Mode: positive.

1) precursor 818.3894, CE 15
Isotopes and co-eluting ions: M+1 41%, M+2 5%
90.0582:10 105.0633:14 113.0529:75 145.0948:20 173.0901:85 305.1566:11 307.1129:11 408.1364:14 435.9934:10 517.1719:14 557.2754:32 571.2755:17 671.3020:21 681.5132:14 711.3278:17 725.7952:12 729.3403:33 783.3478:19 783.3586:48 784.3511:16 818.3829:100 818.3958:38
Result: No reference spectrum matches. No formula scored well. Neutral losses: H2O + NH3 to 783.3478. RT = 11.2 min

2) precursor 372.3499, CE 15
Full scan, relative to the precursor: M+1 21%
108.0733:4 111.0378:5 118.9907:10 134.9878:5 137.0023:6 160.9964:4 179.0298:10 187.0883:4 195.0241:11 211.0586:7 221.0813:5 227.0521:3 237.0748:4 245.1095:4 267.0851:4 283.2612:100[C18H35O2+ loss of C4H11NO] 284.2592:6[C17H34NO2+ loss of C5H12O] 284.2660:12 312.3229:9[C20H42NO+ loss of C2H4O2] 333.1780:6 358.0584:5 372.3492:22[C22H46NO3+ precursor]
Result: Best ion formula, uncertain: C22H46NO3+. This spectrum alone may not be enough to confirm it. RT = 11.4 min

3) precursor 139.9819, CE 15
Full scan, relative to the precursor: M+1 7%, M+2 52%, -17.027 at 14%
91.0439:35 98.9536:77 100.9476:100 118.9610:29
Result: Reads as inorganic or metal-containing ion. This scan alone may not settle the call. RT = 11.4 min

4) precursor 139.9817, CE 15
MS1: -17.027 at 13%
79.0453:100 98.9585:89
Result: Reads as inorganic or metal-containing ion. This scan alone may not settle the call. RT = 11.4 min

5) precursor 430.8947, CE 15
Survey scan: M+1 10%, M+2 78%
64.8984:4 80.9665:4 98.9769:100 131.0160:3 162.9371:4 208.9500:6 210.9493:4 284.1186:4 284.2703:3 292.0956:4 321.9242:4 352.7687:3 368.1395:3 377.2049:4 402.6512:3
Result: Reads as inorganic or metal-containing ion. This scan alone may not settle the call. RT = 11.2 min

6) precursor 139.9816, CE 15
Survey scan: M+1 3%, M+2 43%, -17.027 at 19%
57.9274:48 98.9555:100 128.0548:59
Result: Reads as inorganic or metal-containing ion. This scan alone may not settle the call. RT = 11.0 min

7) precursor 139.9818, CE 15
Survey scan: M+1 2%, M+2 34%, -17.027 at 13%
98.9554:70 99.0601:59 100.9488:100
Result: Reads as inorganic or metal-containing ion. This scan alone may not settle the call. RT = 11.3 min

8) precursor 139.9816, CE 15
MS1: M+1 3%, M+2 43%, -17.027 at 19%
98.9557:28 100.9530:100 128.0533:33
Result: Reads as inorganic or metal-containing ion. This scan alone may not settle the call. RT = 11.0 min

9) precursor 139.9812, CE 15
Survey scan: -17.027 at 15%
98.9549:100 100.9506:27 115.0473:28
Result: Reads as inorganic or metal-containing ion. This scan alone may not settle the call. RT = 11.6 min

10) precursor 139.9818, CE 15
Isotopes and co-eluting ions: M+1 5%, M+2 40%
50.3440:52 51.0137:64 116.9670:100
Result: Reads as inorganic or metal-containing ion. This scan alone may not settle the call. RT = 10.8 min

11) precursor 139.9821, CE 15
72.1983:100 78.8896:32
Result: Reads as inorganic or metal-containing ion. This scan alone may not settle the call. RT = 10.9 min

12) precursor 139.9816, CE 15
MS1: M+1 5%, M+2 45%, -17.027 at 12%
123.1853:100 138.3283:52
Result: Reads as inorganic or metal-containing ion. This scan alone may not settle the call. RT = 11.5 min

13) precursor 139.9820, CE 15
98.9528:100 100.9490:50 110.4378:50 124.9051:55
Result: Reads as inorganic or metal-containing ion. This scan alone may not settle the call. RT = 11.4 min

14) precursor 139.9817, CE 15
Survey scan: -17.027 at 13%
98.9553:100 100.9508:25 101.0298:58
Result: Reads as inorganic or metal-containing ion. This scan alone may not settle the call. RT = 11.4 min

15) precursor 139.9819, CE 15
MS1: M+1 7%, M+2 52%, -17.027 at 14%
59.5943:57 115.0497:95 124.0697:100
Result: Reads as inorganic or metal-containing ion. This scan alone may not settle the call. RT = 11.5 min

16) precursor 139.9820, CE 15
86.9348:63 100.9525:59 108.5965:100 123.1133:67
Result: Reads as inorganic or metal-containing ion. This scan alone may not settle the call. RT = 11.4 min

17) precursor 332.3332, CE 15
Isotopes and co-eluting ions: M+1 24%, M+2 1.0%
50.0334:6 91.0472:10 92.0488:5 119.9684:6 132.8956:6 165.0626:5 214.0948:5 214.8655:8 229.7806:10 230.8488:5 233.1581:5 239.9667:5 240.2656:97[C16H34N+ loss of C7H8] 241.2697:15 250.1004:13 250.8559:5 262.3024:5 273.0881:7 295.1964:10 317.0909:10 327.6896:4 332.3323:100[C23H42N+ precursor]
Result: [M]+ of C23H42N; a weak lead is Benzyl-dimethyl-tetradecylammonium, CCCCCCCCCCCCCC[N+](C)(C)Cc1ccccc1 or something close to it. RT = 11.2 min.
Ranked candidates for C23H42N [M]+: Benzyl-dimethyl-tetradecylammonium, CCCCCCCCCCCCCC[N+](C)(C)Cc1ccccc1 (0.57); none of these (0.43)

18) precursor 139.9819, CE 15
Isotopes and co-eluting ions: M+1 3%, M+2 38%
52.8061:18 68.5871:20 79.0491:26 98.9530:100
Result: Reads as inorganic or metal-containing ion. This scan alone may not settle the call. RT = 10.9 min

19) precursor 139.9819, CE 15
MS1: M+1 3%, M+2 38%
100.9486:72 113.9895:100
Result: Reads as inorganic or metal-containing ion. This scan alone may not settle the call. RT = 11.0 min

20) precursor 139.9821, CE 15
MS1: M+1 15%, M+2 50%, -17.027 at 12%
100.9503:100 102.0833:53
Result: Reads as inorganic or metal-containing ion. This scan alone may not settle the call. RT = 11.1 min

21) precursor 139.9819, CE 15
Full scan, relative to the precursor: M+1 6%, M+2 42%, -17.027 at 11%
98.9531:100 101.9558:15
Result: Reads as inorganic or metal-containing ion. This scan alone may not settle the call. RT = 11.5 min

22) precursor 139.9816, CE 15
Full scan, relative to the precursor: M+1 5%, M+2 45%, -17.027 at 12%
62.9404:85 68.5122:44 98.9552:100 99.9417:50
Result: Reads as inorganic or metal-containing ion. This scan alone may not settle the call. RT = 11.5 min

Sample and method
Mass spectrometer: Waters SYNAPT G2-S
